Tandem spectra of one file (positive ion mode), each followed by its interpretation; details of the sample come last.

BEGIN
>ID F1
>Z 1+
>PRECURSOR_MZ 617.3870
57.070 | 4 [C4H9+]
69.070 | 1 [C5H9+]
71.086 | 7 [C5H11+]
73.029 | 12 [C3H5O2+]
73.065 | 1 [C4H9O+]
80.054 | 1
81.070 | 1 [C6H9+]
85.101 | 4 [C6H13+]
87.044 | 7 [C4H7O2+]
89.060 | 18 [C4H9O2+]
93.070 | 1 [C7H9+]
95.085 | 1 [C7H11+]
107.085 | 1 [C8H11+]
117.091 | 1 [C6H13O2+]
121.065 | 3 [C8H9O+]
131.070 | 1 [C6H11O3+]
133.086 | 9
147.080 | 1 [C10H11O+]
165.091 | 2 [C10H13O2+]
177.112 | 3 [C8H17O4+]
221.138 | 1 [C10H21O5+]
227.201 | 1 [C14H27O2+]
247.205 | 3 [C17H27O+]
257.225 | 1
291.231 | 2 [C19H31O2+]
417.209 | 2 [C18H34NaO9+]
447.347 | 2 [C28H47O4+]
617.387 | 100 [C30H58NaO11+ precursor]
END
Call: Ion C30H58NaO11+, likely [M+Na]+ of C30H58O11; structure open. Retention time: 7.1 min.
Chance of each structure for C30H58O11 [M+Na]+: CCCCCCCCCCCC(=O)OCCOCCOCCOCCOCCOCCOCCOCCOC(C)=O 26%; not listed 74%

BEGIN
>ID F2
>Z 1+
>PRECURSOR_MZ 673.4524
57.070 | 16 [C4H9+]
59.050 | 100 [C3H7O+]
60.053 | 4
67.055 | 4 [C5H7+]
71.086 | 13 [C5H11+]
73.029 | 9 [C3H5O2+]
79.054 | 5 [C6H7+]
81.070 | 8 [C6H9+]
85.101 | 7 [C6H13+]
87.044 | 18 [C4H7O2+]
89.060 | 42 [C4H9O2+]
91.054 | 4 [C7H7+]
93.070 | 5 [C7H9+]
95.085 | 6 [C7H11+]
105.070 | 5 [C8H9+]
107.085 | 5 [C8H11+]
115.112 | 15 [C7H15O+]
117.091 | 12 [C6H13O2+]
121.065 | 4
133.086 | 23
133.101 | 6
135.117 | 4 [C10H15+]
173.154 | 20 [C10H21O2+]
177.112 | 8 [C8H17O4+]
227.200 | 11 [C14H27O2+]
357.279 | 5 [C24H37O2+]
447.347 | 7
673.450 | 29 [C34H66NaO11+ precursor]
END
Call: Tentative composition C34H66NaO11+. This ion alone may not settle the call. Retention time: 7.1 min.

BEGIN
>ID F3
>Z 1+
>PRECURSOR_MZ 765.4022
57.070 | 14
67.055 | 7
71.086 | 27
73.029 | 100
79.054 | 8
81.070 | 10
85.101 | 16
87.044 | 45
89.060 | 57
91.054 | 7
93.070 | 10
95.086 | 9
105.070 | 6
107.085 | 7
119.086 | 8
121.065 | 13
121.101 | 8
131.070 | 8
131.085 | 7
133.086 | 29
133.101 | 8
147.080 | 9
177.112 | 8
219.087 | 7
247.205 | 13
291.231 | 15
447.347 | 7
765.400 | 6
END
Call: Fragments with one fitting formula: 131.085 C10H11+, 131.070 C6H11O3+, 121.101 C9H13+, 121.065 C8H9O+, 119.086 C9H11+, 107.085 C8H11+, 105.070 C8H9+, 95.086 C7H11+, 93.070 C7H9+, 91.054 C7H7+, 89.060 C4H9O2+, 87.044 C4H7O2+, 85.101 C6H13+, 81.070 C6H9+, 79.054 C6H7+, 73.029 C3H5O2+, 71.086 C5H11+, 67.055 C5H7+, 57.070 C4H9+. Formula: undetermined. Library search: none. Retention time: 7.1 min.

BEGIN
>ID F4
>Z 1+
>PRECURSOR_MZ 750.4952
57.070 | 13 [C4H9+]
71.086 | 29 [C5H11+]
73.029 | 100 [C3H5O2+]
73.065 | 3
85.101 | 18 [C6H13+]
87.044 | 19 [C4H7O2+]
89.060 | 38 [C4H9O2+]
121.065 | 11 [C8H9O+]
131.070 | 5 [C6H11O3+]
133.086 | 20
147.080 | 8 [C10H11O+]
149.096 | 4
165.091 | 5 [C10H13O2+]
177.112 | 5 [C8H17O4+]
205.107 | 5 [C9H17O5+]
247.205 | 14 [C17H27O+]
291.231 | 14 [C19H31O2+]
END
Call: Ion C38H72NO13+, likely [M+NH4]+ of C38H68O13; structure open. Class: Phenol ethers. Retention time: 7.1 min.
Chance of each structure for C38H68O13 [M+NH4]+: CCCCCCCCCc1ccc(OCCOCCOCCOCCOCCOCCOCCOCCOCCOCCOCCC(=O)O)cc1 13%; CCCCCCCCCc1ccc(OCCOCCOCCOCCOCCOCCOCCOCCOCCOCCOCC(=O)OC)cc1 10%; CCCCCCCCCc1ccc(OCCOCCOCCOCCOCCOCCOCCOCCOCCOCCOCCOC=O)cc1 (in silico) 10%; not listed 67%

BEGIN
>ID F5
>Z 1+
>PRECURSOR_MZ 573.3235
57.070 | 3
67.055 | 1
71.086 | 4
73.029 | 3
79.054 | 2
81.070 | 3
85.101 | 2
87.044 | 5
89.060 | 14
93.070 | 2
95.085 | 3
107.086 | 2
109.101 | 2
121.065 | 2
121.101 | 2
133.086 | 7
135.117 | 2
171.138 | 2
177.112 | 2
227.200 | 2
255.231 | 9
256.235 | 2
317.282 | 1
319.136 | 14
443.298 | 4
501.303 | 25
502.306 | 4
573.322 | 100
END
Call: Fragments with one fitting formula: 171.138 C10H19O2+, 135.117 C10H15+, 121.101 C9H13+, 121.065 C8H9O+, 109.101 C8H13+, 107.086 C8H11+, 95.085 C7H11+, 93.070 C7H9+, 89.060 C4H9O2+, 87.044 C4H7O2+, 85.101 C6H13+, 81.070 C6H9+, 79.054 C6H7+, 73.029 C3H5O2+, 71.086 C5H11+, 67.055 C5H7+, 57.070 C4H9+. Tentative formulas, best first: C24H49N2O13+ 0.19; C27H50NaO11+ 0.12. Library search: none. Retention time: 7.1 min.

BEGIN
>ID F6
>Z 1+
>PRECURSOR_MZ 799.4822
57.070 | 12 [C4H9+]
67.054 | 8 [C5H7+]
71.086 | 18 [C5H11+]
73.029 | 15 [C3H5O2+]
79.054 | 8 [C6H7+]
81.070 | 11 [C6H9+]
85.101 | 11 [C6H13+]
87.044 | 48 [C4H7O2+]
89.060 | 100 [C4H9O2+]
91.054 | 11 [C7H7+]
93.070 | 12 [C7H9+]
95.085 | 15 [C7H11+]
105.070 | 8 [C8H9+]
107.085 | 11 [C8H11+]
109.101 | 8 [C8H13+]
111.042 | 7 [C4H8NaO2+]
119.086 | 7 [C9H11+]
121.065 | 9 [C8H9O+]
121.101 | 6 [C9H13+]
131.086 | 7 [C10H11+]
133.086 | 57
171.138 | 32 [C10H19O2+]
177.112 | 15 [C8H17O4+]
227.200 | 16 [C14H27O2+]
241.180 | 21 [C14H25O3+]
325.274 | 18 [C20H37O3+]
447.347 | 9 [C28H47O4+]
799.492 | 41
END
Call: Tentative composition C40H72NaO14+. This ion alone may not settle the call. Retention time: 7.1 min.

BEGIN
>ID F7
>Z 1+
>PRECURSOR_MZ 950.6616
87.044 | 6 [C4H7O2+]
89.060 | 28 [C4H9O2+]
133.086 | 15
177.112 | 3
255.232 | 100 [C16H31O2+]
256.235 | 8
END
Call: [M+NH4]+ of C46H92O18; probably CCCCCCCCCCCCCC(=O)OCCOCCOCCOCCOCCOCCOCCOCCOCCOCCOCCOCCOCCOCCOCCOCCO or a near isomer. Class: Fatty Acyls. Retention time: 7.1 min.
Chance of each structure for C46H92O18 [M+NH4]+: CCCCCCCCCCCCCC(=O)OCCOCCOCCOCCOCCOCCOCCOCCOCCOCCOCCOCCOCCOCCOCCOCCO 75%; not listed 25%

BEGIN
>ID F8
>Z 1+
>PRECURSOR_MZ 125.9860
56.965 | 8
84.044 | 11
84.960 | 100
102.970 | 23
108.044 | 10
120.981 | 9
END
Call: Likely calcium adduct ion: CaC3H4NO2+. Retention time: 7.1 min.

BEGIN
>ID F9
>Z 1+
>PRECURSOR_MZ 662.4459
57.070 | 17 [C4H9+]
71.086 | 38 [C5H11+]
73.029 | 100 [C3H5O2+]
81.070 | 10 [C6H9+]
85.101 | 24 [C6H13+]
87.044 | 22 [C4H7O2+]
89.060 | 52 [C4H9O2+]
93.070 | 9 [C7H9+]
95.085 | 12 [C7H11+]
107.085 | 7 [C8H11+]
109.101 | 7 [C8H13+]
119.085 | 8 [C9H11+]
121.065 | 20 [C8H9O+]
121.101 | 10 [C9H13+]
131.070 | 7 [C6H11O3+]
133.086 | 31
133.101 | 7
135.117 | 9 [C10H15+]
147.080 | 11 [C10H11O+]
161.132 | 7 [C12H17+]
165.091 | 11 [C10H13O2+]
175.148 | 6 [C13H19+]
177.112 | 8 [C8H17O4+]
205.107 | 6 [C9H17O5+]
247.205 | 20 [C17H27O+]
285.257 | 17 [C21H33+]
291.231 | 24 [C19H31O2+]
345.278 | 6 [C23H37O2+]
END
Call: Ion C34H64NO11+, likely [M+NH4]+ of C34H60O11; structure open. Retention time: 7.2 min.

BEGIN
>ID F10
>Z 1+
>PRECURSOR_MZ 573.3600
57.070 | 4 [C4H9+]
67.054 | 1 [C5H7+]
71.086 | 6 [C5H11+]
73.029 | 9 [C3H5O2+]
73.065 | 1 [C4H9O+]
80.054 | 1
81.070 | 1 [C6H9+]
85.101 | 3 [C6H13+]
87.044 | 4 [C4H7O2+]
89.060 | 15 [C4H9O2+]
93.070 | 1 [C7H9+]
95.085 | 2 [C7H11+]
102.068 | 1
109.101 | 1 [C8H13+]
117.091 | 1 [C6H13O2+]
121.065 | 2 [C8H9O+]
121.101 | 1 [C9H13+]
133.086 | 8
135.117 | 1 [C10H15+]
147.080 | 1 [C10H11O+]
165.091 | 1 [C10H13O2+]
177.112 | 3 [C8H17O4+]
247.205 | 2 [C17H27O+]
291.231 | 2 [C19H31O2+]
317.284 | 1
373.184 | 2 [C16H30NaO8+]
447.347 | 1
573.361 | 100 [C28H54NaO10+ precursor]
END
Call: Ion C28H54NaO10+, likely [M+Na]+ of C28H54O10; structure open. Retention time: 7.2 min.

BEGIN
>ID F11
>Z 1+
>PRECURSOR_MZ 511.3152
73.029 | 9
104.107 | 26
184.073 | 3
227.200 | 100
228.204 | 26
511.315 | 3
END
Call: Fragments with one fitting formula: 104.107 C5H14NO+, 73.029 C3H5O2+. Tentative formulas, best first: C30H43N2O5+ 0.29. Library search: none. Retention time: 7.1 min.

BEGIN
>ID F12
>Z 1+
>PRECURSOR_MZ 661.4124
57.070 | 12 [C4H9+]
67.054 | 8 [C5H7+]
71.086 | 21 [C5H11+]
73.029 | 46 [C3H5O2+]
81.070 | 13 [C6H9+]
85.101 | 13 [C6H13+]
87.044 | 18 [C4H7O2+]
89.060 | 52 [C4H9O2+]
93.070 | 9 [C7H9+]
95.085 | 15 [C7H11+]
107.085 | 9 [C8H11+]
109.101 | 8 [C8H13+]
119.085 | 9 [C9H11+]
121.065 | 8 [C8H9O+]
121.101 | 12 [C9H13+]
133.086 | 26
133.101 | 9
135.117 | 10 [C10H15+]
147.117 | 8 [C11H15+]
149.132 | 8 [C11H17+]
161.132 | 7 [C12H17+]
175.148 | 7 [C13H19+]
177.112 | 9 [C8H17O4+]
189.164 | 7 [C14H21+]
247.205 | 8 [C17H27O+]
285.257 | 12 [C21H33+]
291.231 | 8 [C19H31O2+]
661.413 | 100 [C32H62NaO12+ precursor]
END
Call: [M+Na]+ of C32H62O12; a weak lead is CCCCCCCCCCCC(=O)OCCOCCOCCOCCOCCOCCOCCOCCOCCOC(C)=O or something close to it. This ion alone may not settle the call. Retention time: 7.1 min.

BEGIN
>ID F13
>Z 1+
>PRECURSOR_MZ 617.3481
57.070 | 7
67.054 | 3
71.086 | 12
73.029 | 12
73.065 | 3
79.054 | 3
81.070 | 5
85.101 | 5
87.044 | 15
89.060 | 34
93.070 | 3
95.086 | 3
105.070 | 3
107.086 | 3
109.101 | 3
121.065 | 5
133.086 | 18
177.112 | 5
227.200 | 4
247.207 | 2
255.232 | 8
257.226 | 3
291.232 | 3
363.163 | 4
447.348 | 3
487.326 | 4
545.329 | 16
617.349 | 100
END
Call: Fragments with one fitting formula: 121.065 C8H9O+, 109.101 C8H13+, 107.086 C8H11+, 105.070 C8H9+, 95.086 C7H11+, 93.070 C7H9+, 89.060 C4H9O2+, 87.044 C4H7O2+, 85.101 C6H13+, 81.070 C6H9+, 79.054 C6H7+, 73.065 C4H9O+, 73.029 C3H5O2+, 71.086 C5H11+, 67.054 C5H7+, 57.070 C4H9+. Formula: undetermined. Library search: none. Retention time: 7.1 min.

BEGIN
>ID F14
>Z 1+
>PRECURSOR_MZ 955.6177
57.070 | 15 [C4H9+]
67.055 | 15 [C5H7+]
69.034 | 11 [C4H5O+]
71.049 | 10 [C4H7O+]
71.086 | 19 [C5H11+]
73.029 | 16 [C3H5O2+]
79.054 | 23 [C6H7+]
81.070 | 24 [C6H9+]
87.044 | 48 [C4H7O2+]
89.060 | 100 [C4H9O2+]
91.054 | 19 [C7H7+]
93.070 | 23 [C7H9+]
95.049 | 10 [C6H7O+]
95.085 | 15 [C7H11+]
105.070 | 20 [C8H9+]
107.085 | 17 [C8H11+]
117.070 | 18 [C9H9+]
119.085 | 14 [C9H11+]
121.065 | 10 [C8H9O+]
121.101 | 13 [C9H13+]
129.070 | 10 [C10H9+]
131.070 | 10 [C6H11O3+]
131.085 | 19 [C10H11+]
133.086 | 43
133.101 | 15
159.117 | 11 [C12H15+]
177.112 | 14 [C8H17O4+]
447.346 | 10
END
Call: [M+Na]+ of C46H92O18; a weak lead is CCCCCCCCCCCCCC(=O)OCCOCCOCCOCCOCCOCCOCCOCCOCCOCCOCCOCCOCCOCCOCCOCCO or something close to it. Class: Fatty Acyls. This ion alone may not settle the call. Retention time: 7.1 min.

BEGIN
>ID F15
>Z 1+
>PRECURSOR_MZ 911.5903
57.070 | 10 [C4H9+]
67.054 | 12 [C5H7+]
71.086 | 18 [C5H11+]
73.029 | 14 [C3H5O2+]
73.065 | 9 [C4H9O+]
79.054 | 14 [C6H7+]
81.070 | 15 [C6H9+]
85.101 | 11 [C6H13+]
87.044 | 46 [C4H7O2+]
89.060 | 99 [C4H9O2+]
90.063 | 8
91.054 | 15 [C7H7+]
93.070 | 13 [C7H9+]
95.085 | 9 [C7H11+]
105.070 | 12 [C8H9+]
107.086 | 14 [C8H11+]
119.086 | 8 [C9H11+]
131.070 | 9 [C6H11O3+]
131.085 | 8 [C10H11+]
133.086 | 48
133.101 | 9
177.112 | 12 [C8H17O4+]
255.232 | 22 [C16H31O2+]
256.235 | 25
257.237 | 16
447.351 | 7
683.384 | 9 [C30H60NaO15+]
911.592 | 100 [C44H88NaO17+ precursor]
END
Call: [M+Na]+ of C44H88O17; probably CCCCCCCCCCCCCC(=O)OCCOCCOCCOCCOCCOCCOCCOCCOCCOCCOCCOCCOCCOCCOCCO or a near isomer. Class: Fatty Acyls. This ion alone may not settle the call. Retention time: 7.1 min.

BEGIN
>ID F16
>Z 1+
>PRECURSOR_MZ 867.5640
57.070 | 7 [C4H9+]
67.054 | 4 [C5H7+]
71.086 | 10 [C5H11+]
73.029 | 9 [C3H5O2+]
73.065 | 4 [C4H9O+]
79.054 | 6 [C6H7+]
81.070 | 6 [C6H9+]
85.101 | 8 [C6H13+]
87.044 | 28 [C4H7O2+]
89.060 | 53 [C4H9O2+]
90.063 | 4
91.054 | 6 [C7H7+]
93.070 | 6 [C7H9+]
95.085 | 4 [C7H11+]
105.070 | 5 [C8H9+]
107.085 | 8 [C8H11+]
113.060 | 4 [C6H9O2+]
121.065 | 5 [C8H9O+]
131.070 | 5 [C6H11O3+]
133.086 | 27
133.101 | 5
177.113 | 8 [C8H17O4+]
255.232 | 13 [C16H31O2+]
256.235 | 12
257.238 | 9
447.349 | 4
639.357 | 7 [C28H56NaO14+]
867.565 | 100 [C42H84NaO16+ precursor]
END
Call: [M+Na]+ of C42H84O16; a weak lead is CCCCCCCCCCCCCC(=O)OCCOCCOCCOCCOCCOCCOCCOCCOCCOCCOCCOCCOCCOCCO or something close to it. This ion alone may not settle the call. Retention time: 7.1 min.

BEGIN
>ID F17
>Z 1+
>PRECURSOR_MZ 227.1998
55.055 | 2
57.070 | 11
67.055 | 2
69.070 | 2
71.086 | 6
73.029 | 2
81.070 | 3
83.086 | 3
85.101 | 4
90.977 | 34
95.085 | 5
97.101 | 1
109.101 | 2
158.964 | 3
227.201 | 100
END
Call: The ion is C14H27O2+. Retention time: 7.2 min.

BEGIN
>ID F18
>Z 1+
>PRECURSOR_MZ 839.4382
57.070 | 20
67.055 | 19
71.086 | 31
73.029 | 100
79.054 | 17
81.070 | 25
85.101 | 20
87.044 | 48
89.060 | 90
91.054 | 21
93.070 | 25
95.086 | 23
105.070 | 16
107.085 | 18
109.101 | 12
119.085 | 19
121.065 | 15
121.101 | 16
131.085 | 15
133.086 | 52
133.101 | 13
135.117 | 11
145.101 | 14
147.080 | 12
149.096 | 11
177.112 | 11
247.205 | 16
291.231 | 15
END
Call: Fragments with one fitting formula: 149.096 C10H13O+, 145.101 C11H13+, 135.117 C10H15+, 131.085 C10H11+, 121.101 C9H13+, 121.065 C8H9O+, 119.085 C9H11+, 109.101 C8H13+, 107.085 C8H11+, 105.070 C8H9+, 95.086 C7H11+, 93.070 C7H9+, 91.054 C7H7+, 89.060 C4H9O2+, 87.044 C4H7O2+, 85.101 C6H13+, 81.070 C6H9+, 79.054 C6H7+, 73.029 C3H5O2+, 71.086 C5H11+, 67.055 C5H7+, 57.070 C4H9+. Formula: undetermined. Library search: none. Retention time: 7.1 min.

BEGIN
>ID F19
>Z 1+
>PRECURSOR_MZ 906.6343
87.044 | 4 [C4H7O2+]
89.060 | 26 [C4H9O2+]
133.086 | 14
177.112 | 4
255.232 | 100 [C16H31O2+]
256.235 | 7
END
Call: [M+NH4]+ of C44H88O17; probably CCCCCCCCCCCCCC(=O)OCCOCCOCCOCCOCCOCCOCCOCCOCCOCCOCCOCCOCCOCCOCCO or a near isomer. Class: Fatty Acyls. Retention time: 7.1 min.
Chance of each structure for C44H88O17 [M+NH4]+: CCCCCCCCCCCCCC(=O)OCCOCCOCCOCCOCCOCCOCCOCCOCCOCCOCCOCCOCCOCCOCCO 77%; not listed 23%

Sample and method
Sample origin: Homo sapiens
MS platform: Q Exactive
Study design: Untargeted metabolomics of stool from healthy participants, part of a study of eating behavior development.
Extract: ethanol-water (9:1)
Clinical group: healthy
Method: C18 RP-UHPLC, Q Exactive, positive mode
Material: stool
Dataset: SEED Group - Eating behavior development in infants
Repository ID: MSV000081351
